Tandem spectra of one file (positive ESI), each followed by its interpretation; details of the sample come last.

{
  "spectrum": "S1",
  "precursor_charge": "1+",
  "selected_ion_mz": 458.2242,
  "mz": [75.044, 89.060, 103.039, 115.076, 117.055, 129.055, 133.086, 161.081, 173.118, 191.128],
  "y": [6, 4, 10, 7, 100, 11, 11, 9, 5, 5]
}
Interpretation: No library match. Formula candidates: C18H36NO12+ (97% of fragment height). The first would be C18H32O12 as [M+NH4]+. If C18H36NO12+: main product ions: 191.128 C9H19O4+, 173.118 C9H17O3+, 161.081 C7H13O4+, 129.055 C6H9O3+, 117.055 C5H9O3+, 115.076 C6H11O2+, 103.039 C4H7O3+, 89.060 C4H9O2+, 75.044 C3H7O2+. Elutes at 5.7 min.

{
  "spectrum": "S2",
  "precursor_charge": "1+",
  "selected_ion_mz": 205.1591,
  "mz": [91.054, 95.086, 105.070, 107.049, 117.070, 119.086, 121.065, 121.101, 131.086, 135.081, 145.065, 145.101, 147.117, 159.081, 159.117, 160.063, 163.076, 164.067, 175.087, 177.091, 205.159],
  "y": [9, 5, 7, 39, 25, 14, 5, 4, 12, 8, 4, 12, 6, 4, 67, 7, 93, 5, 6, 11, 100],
  "label": ["C7H7+", "C7H11+", "C8H9+", "C7H7O+ loss of C7H14", "C9H9+ loss of C5H12O", "C9H11+ loss of C5H10O", "C8H9O+ loss of C6H12", "C9H13+ loss of C5H8O", "C10H11+ loss of C4H10O", "C9H11O+ loss of C5H10", "", "C11H13+ loss of C3H8O", "C11H15+ loss of C3H6O", "", "C12H15+ loss of C2H6O", "", "", "", "", "", "C14H21O+ (precursor)"]
}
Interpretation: Ion formula C14H21O+; adduct and structure open. Elutes at 6.1 min.

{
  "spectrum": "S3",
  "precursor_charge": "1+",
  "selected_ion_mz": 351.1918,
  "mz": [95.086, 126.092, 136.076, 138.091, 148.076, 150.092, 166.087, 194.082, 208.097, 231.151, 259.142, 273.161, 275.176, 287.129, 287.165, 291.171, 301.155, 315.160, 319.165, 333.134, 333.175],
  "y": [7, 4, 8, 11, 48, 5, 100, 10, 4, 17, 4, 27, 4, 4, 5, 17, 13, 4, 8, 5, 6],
  "label": ["C7H11+", "C7H12NO+", "C8H10NO+", "C8H12NO+", "C9H10NO+", "C9H12NO+", "C9H12NO2+", "C10H12NO3+", "C11H14NO3+", "", "", "C16H21N2O2+ loss of C2H6O3", "C16H23N2O2+ loss of C2H4O3", "C17H19O4+ loss of CH8N2O", "", "C16H23N2O3+ loss of C2H4O2", "C17H21N2O3+ loss of CH6O2", "", "C17H23N2O4+ loss of CH4O", "", ""]
}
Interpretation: Ion formula probably C18H27N2O5+. Elutes at 5.8 min.

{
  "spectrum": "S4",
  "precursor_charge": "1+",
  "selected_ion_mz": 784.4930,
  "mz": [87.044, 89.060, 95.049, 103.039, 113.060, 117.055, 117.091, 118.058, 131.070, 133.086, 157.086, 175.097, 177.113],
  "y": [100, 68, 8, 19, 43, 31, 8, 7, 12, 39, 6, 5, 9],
  "label": ["C4H7O2+", "C4H9O2+", "C6H7O+", "C4H7O3+", "C6H9O2+", "C5H9O3+", "C6H13O2+", "", "C6H11O3+", "", "C8H13O3+", "C8H15O4+", "C8H17O4+"]
}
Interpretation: [M+NH4]+ of C34H70O18; best candidate, uncertain: HO-PEG17-OH, OCCOCCOCCOCCOCCOCCOCCOCCOCCOCCOCCOCCOCCOCCOCCOCCOCCO. Elutes at 5.7 min.
Ranked candidates for C34H70O18 [M+NH4]+: HO-PEG17-OH, OCCOCCOCCOCCOCCOCCOCCOCCOCCOCCOCCOCCOCCOCCOCCOCCOCCO 0.58; other 0.42

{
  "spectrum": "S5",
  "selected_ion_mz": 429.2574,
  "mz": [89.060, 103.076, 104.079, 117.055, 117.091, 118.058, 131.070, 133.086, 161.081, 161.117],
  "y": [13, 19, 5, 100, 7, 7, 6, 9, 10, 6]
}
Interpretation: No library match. No formula scored well. Fragments with one fitting formula: 161.117 C8H17O3+, 161.081 C7H13O4+, 131.070 C6H11O3+, 117.091 C6H13O2+, 117.055 C5H9O3+, 103.076 C5H11O2+, 89.060 C4H9O2+. Elutes at 6.4 min.

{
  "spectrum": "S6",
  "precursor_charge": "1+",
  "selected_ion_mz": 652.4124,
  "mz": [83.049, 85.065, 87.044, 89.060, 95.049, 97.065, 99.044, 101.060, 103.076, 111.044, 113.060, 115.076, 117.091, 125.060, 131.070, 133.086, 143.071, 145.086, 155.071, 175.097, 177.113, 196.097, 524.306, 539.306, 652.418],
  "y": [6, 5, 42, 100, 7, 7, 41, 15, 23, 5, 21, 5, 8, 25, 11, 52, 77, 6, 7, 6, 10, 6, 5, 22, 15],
  "label": ["C5H7O+", "C5H9O+", "C4H7O2+", "C4H9O2+", "C6H7O+", "C6H9O+", "C5H7O2+", "C5H9O2+", "C5H11O2+", "C6H7O2+", "C6H9O2+", "C6H11O2+", "C6H13O2+", "C7H9O2+", "C6H11O3+", "", "C7H11O3+", "C7H13O3+", "C8H11O3+", "C8H15O4+", "C8H17O4+", "C10H14NO3+", "", "C25H47O12+", "C28H62NO15+ (precursor)"]
}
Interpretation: Tentatively HO-PEG14-OH, OCCOCCOCCOCCOCCOCCOCCOCCOCCOCCOCCOCCOCCOCCO or a related isomer (C28H58O15, [M+NH4]+). Elutes at 6.1 min.

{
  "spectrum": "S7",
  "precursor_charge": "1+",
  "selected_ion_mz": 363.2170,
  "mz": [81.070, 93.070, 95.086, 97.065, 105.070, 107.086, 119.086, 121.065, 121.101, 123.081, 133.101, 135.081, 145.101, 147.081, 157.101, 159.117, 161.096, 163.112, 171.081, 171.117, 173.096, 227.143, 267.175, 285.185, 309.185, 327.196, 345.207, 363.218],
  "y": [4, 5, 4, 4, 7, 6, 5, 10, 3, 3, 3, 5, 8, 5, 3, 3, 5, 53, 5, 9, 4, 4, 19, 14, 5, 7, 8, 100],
  "label": ["C6H9+", "C7H9+", "C7H11+", "C6H9O+", "C8H9+", "C8H11+", "C9H11+", "C8H9O+", "C9H13+", "C8H11O+", "", "C9H11O+", "C11H13+", "C10H11O+", "C12H13+", "C12H15+", "C11H13O+", "C11H15O+", "C12H11O+", "C13H15+", "C12H13O+", "C16H19O+", "C19H23O+ loss of C2H8O4", "C19H25O2+ loss of C2H6O3", "C21H25O2+ loss of 3 H2O", "C21H27O3+ loss of 2 H2O", "C21H29O4+ loss of H2O", "C21H31O5+ (precursor)"]
}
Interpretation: Likely formula C21H30O5 ([M+H]+, ion C21H31O5+). Class: Steroids and steroid derivatives. Elutes at 5.9 min.
Ranked candidates for C21H30O5 [M+H]+: CC12CCC(=O)C=C1CCC1C2C(=O)CC2(C)C1CCC2(O)C(O)CO 0.16; CC(=O)C1C(O)C(O)C2C3CCC4=CC(=O)CCC4(C)C3C(O)CC12C 0.03; CC12CCC(=O)C=C1CCC1C2C(=O)CC2(C)C(C(O)CO)CCC12O 0.03; other 0.78

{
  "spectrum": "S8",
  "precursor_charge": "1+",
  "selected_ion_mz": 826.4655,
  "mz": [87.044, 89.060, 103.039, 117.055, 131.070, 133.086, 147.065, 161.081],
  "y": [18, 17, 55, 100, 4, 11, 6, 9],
  "label": ["C4H7O2+", "C4H9O2+", "C4H7O3+", "C5H9O3+", "C6H11O3+", "", "C6H11O4+", "C7H13O4+"]
}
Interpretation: [M+NH4]+ of C35H68O20; best candidate, uncertain: COC(=O)COCCOCCOCCOCCOCCOCCOCCOCCOCCOCCOCCOCCOCCOCCOCCOCC(=O)O. Class: Carboxylic acids and derivatives. Elutes at 5.8 min.
Ranked candidates for C35H68O20 [M+NH4]+: COC(=O)COCCOCCOCCOCCOCCOCCOCCOCCOCCOCCOCCOCCOCCOCCOCCOCC(=O)O 0.52; other 0.48

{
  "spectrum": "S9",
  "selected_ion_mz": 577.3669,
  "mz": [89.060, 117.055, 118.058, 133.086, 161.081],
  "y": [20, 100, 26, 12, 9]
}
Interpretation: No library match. No formula scored well. Fragments with one fitting formula: 161.081 C7H13O4+, 117.055 C5H9O3+, 89.060 C4H9O2+. Elutes at 5.8 min.

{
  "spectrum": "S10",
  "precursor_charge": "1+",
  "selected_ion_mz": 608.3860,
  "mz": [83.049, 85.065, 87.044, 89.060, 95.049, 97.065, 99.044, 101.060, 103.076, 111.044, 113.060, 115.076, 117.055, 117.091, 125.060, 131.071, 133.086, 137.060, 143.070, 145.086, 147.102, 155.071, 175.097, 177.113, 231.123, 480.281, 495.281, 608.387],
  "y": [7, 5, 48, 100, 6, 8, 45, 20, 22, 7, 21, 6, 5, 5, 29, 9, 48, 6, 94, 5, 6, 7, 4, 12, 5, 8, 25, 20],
  "label": ["C5H7O+", "C5H9O+", "C4H7O2+", "C4H9O2+", "C6H7O+", "C6H9O+", "C5H7O2+", "C5H9O2+", "C5H11O2+", "C6H7O2+", "C6H9O2+", "C6H11O2+", "C5H9O3+", "C6H13O2+", "C7H9O2+", "C6H11O3+", "", "C8H9O2+", "C7H11O3+", "C7H13O3+", "C7H15O3+", "C8H11O3+", "C8H15O4+", "C8H17O4+", "C11H19O5+", "", "C23H43O11+", "C26H58NO14+ (precursor)"]
}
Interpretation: Tentatively HO-PEG13-OH, OCCOCCOCCOCCOCCOCCOCCOCCOCCOCCOCCOCCOCCO or a related isomer (C26H54O14, [M+NH4]+). Elutes at 6.0 min.
Ranked candidates for C26H54O14 [M+NH4]+: HO-PEG13-OH, OCCOCCOCCOCCOCCOCCOCCOCCOCCOCCOCCOCCOCCO 0.17; other 0.83

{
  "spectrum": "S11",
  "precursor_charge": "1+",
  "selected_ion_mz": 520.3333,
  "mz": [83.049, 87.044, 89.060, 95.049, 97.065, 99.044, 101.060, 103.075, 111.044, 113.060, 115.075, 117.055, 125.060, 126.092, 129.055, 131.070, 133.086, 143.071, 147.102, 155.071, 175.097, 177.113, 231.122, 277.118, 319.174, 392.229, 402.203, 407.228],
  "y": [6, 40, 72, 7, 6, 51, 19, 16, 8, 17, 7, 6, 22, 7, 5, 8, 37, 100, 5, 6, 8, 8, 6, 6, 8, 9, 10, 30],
  "label": ["C5H7O+", "C4H7O2+", "C4H9O2+", "C6H7O+", "C6H9O+", "C5H7O2+", "C5H9O2+", "C5H11O2+", "C6H7O2+", "C6H9O2+", "C6H11O2+", "C5H9O3+", "C7H9O2+", "", "C6H9O3+", "C6H11O3+", "", "C7H11O3+", "C7H15O3+", "C8H11O3+", "C8H15O4+", "C8H17O4+", "C11H19O5+", "", "", "", "", "C19H35O9+"]
}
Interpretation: Likely formula C22H46O12 ([M+NH4]+, ion C22H50NO12+). Elutes at 5.8 min.
Ranked candidates for C22H46O12 [M+NH4]+: undecaethylene glycol, OCCOCCOCCOCCOCCOCCOCCOCCOCCOCCOCCO 0.10; other 0.90

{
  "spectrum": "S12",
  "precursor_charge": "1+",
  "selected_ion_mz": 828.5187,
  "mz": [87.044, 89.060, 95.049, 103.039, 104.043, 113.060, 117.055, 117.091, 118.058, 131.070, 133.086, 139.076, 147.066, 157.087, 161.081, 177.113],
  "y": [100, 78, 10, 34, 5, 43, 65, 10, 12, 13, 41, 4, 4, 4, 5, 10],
  "label": ["C4H7O2+", "C4H9O2+", "C6H7O+", "C4H7O3+", "", "C6H9O2+", "C5H9O3+", "C6H13O2+", "", "C6H11O3+", "", "C8H11O2+", "C6H11O4+", "C8H13O3+", "C7H13O4+", "C8H17O4+"]
}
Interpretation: Ion formula probably C36H78NO19+. This spectrum alone may not be enough to confirm it. Elutes at 5.8 min.
Ranked candidates for C36H74O19 [M+NH4]+: OCCOCCOCCOCCOCCOCCOCCOCCOCCOCCOCCOCCOCCOCCOCCOCCOCCOCCO 0.30; other 0.70

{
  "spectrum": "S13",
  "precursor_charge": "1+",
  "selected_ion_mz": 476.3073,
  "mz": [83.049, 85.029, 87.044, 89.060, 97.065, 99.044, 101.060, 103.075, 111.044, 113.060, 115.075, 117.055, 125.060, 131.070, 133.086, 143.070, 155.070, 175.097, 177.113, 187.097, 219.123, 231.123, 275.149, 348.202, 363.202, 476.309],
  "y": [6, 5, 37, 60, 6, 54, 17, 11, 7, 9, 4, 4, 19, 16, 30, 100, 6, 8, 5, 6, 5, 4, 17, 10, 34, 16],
  "label": ["C5H7O+", "C4H5O2+", "C4H7O2+", "C4H9O2+", "C6H9O+", "C5H7O2+", "C5H9O2+", "C5H11O2+", "C6H7O2+", "C6H9O2+", "C6H11O2+", "C5H9O3+", "C7H9O2+", "C6H11O3+", "", "C7H11O3+", "C8H11O3+", "C8H15O4+", "C8H17O4+", "C9H15O4+", "C10H19O5+", "C11H19O5+", "", "", "C17H31O8+", "C20H46NO11+ (precursor)"]
}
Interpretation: Likely formula C20H42O11 ([M+NH4]+, ion C20H46NO11+). Elutes at 5.6 min.
Ranked candidates for C20H42O11 [M+NH4]+: decaethylene glycol, OCCOCCOCCOCCOCCOCCOCCOCCOCCOCCO 0.12; other 0.88

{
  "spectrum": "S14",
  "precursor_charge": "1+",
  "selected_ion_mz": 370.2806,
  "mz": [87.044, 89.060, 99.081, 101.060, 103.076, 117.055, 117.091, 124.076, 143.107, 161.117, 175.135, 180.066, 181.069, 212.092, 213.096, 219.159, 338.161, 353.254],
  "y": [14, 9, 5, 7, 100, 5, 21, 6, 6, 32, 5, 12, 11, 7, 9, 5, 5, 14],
  "label": ["C4H7O2+", "C4H9O2+", "C6H11O+", "C5H9O2+", "C5H11O2+", "C5H9O3+", "C6H13O2+", "", "C8H15O2+", "C8H17O3+", "", "", "", "", "", "", "", "C17H37O7+ loss of NH3"]
}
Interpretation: Likely formula C17H36O7 ([M+NH4]+, ion C17H40NO7+). Elutes at 5.7 min.

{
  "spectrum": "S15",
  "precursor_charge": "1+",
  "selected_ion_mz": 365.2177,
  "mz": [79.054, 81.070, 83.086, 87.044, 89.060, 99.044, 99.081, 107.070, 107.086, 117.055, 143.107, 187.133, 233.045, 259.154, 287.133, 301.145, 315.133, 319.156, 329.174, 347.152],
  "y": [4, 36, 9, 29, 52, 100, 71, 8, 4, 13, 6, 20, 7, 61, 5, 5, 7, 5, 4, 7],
  "label": ["C6H7+", "C6H9+", "C6H11+", "C4H7O2+", "C4H9O2+", "C5H7O2+", "C6H11O+", "C4H11O3+", "C8H11+", "C5H9O3+", "C8H15O2+", "C10H19O3+", "", "C13H23O5+", "", "", "", "", "", ""]
}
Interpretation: Likely formula C17H32O8 ([M+H]+, ion C17H33O8+). Elutes at 6.0 min.

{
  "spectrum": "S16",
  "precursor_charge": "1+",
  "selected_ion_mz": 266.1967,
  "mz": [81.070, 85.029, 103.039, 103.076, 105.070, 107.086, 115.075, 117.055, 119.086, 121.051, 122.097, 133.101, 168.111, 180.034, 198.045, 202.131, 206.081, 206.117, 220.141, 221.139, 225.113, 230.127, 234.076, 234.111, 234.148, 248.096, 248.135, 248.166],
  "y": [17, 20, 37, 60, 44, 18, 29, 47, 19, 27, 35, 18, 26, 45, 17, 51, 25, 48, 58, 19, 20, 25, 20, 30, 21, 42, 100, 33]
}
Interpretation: Ion formula probably C12H28NO5+. Another ion of the same compound would help confirm this. Elutes at 5.6 min.

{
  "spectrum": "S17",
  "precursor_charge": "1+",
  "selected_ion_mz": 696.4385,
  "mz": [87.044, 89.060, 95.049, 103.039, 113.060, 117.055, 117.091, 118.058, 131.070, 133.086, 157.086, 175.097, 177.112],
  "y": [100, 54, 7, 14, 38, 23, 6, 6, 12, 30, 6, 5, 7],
  "label": ["C4H7O2+", "C4H9O2+", "C6H7O+", "C4H7O3+", "C6H9O2+", "C5H9O3+", "C6H13O2+", "", "C6H11O3+", "", "C8H13O3+", "C8H15O4+", "C8H17O4+"]
}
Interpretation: [M+NH4]+ of C30H62O16; best candidate, uncertain: HO-PEG15-OH, OCCOCCOCCOCCOCCOCCOCCOCCOCCOCCOCCOCCOCCOCCOCCO. Elutes at 5.5 min.
Ranked candidates for C30H62O16 [M+NH4]+: HO-PEG15-OH, OCCOCCOCCOCCOCCOCCOCCOCCOCCOCCOCCOCCOCCOCCOCCO 0.54; COC(COCCOCCOCCOCCOCCOCCOCCOCCOCCOCCOCCOCCOCCO)OC (in silico) 0.03; other 0.43

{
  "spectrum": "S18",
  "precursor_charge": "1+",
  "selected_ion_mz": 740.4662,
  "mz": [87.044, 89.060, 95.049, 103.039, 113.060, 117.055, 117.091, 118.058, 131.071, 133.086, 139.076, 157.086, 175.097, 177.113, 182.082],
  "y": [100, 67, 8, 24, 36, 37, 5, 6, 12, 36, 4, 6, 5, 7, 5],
  "label": ["C4H7O2+", "C4H9O2+", "C6H7O+", "C4H7O3+", "C6H9O2+", "C5H9O3+", "C6H13O2+", "", "C6H11O3+", "", "C8H11O2+", "C8H13O3+", "C8H15O4+", "C8H17O4+", "C9H12NO3+"]
}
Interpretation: [M+NH4]+ of C32H66O17; best candidate, uncertain: HO-PEG16-OH, OCCOCCOCCOCCOCCOCCOCCOCCOCCOCCOCCOCCOCCOCCOCCOCCO. Elutes at 5.6 min.
Ranked candidates for C32H66O17 [M+NH4]+: HO-PEG16-OH, OCCOCCOCCOCCOCCOCCOCCOCCOCCOCCOCCOCCOCCOCCOCCOCCO 0.59; CCOC(O)COCCOCCOCCOCCOCCOCCOCCOCCOCCOCCOCCOCCOCCOCCO 0.05; other 0.36

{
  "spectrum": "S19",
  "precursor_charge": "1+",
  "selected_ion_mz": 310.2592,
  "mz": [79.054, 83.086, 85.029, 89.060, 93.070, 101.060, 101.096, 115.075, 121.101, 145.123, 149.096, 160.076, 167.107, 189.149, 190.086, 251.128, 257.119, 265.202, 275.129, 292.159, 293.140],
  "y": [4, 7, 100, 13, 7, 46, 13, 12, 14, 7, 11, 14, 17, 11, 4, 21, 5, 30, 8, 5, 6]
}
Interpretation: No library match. No formula scored well. Neutral losses: C2H7N to 265.202. Fragments with one fitting formula: 101.096 C6H13O+, 101.060 C5H9O2+, 93.070 C7H9+, 89.060 C4H9O2+, 85.029 C4H5O2+, 83.086 C6H11+. Elutes at 6.2 min.

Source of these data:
Source given for the study: environmental samples
Instrument: Q Exactive
Material: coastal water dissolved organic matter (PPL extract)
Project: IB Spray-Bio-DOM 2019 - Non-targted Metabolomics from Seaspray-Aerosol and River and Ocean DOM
